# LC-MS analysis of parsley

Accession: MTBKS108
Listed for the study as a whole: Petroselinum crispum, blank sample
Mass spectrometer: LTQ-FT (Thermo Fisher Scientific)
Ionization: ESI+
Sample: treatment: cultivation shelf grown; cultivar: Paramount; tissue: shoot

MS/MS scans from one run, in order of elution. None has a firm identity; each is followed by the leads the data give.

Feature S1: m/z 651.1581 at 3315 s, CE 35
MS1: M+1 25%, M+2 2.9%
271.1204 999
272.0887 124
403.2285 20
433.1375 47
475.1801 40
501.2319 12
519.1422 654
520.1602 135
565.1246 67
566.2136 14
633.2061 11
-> The ion is C29H31O17+. This scan alone may not settle the call. Much of the strong signal is not assigned to this ion.

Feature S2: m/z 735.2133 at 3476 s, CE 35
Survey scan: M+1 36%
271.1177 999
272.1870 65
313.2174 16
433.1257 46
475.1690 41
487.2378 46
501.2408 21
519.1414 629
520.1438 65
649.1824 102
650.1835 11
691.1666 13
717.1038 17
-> Formula candidates: C26H45N2O18P2+ (97% of fragment height). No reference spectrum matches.

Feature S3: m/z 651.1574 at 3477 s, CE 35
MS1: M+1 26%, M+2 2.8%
271.0308 999 <C7H11O11+>
403.1533 21
433.1719 49
475.2032 37
501.2620 15
519.2414 660
565.1850 68
607.2249 10
633.2691 17
-> The ion is C29H31O17+. This scan alone may not settle the call.
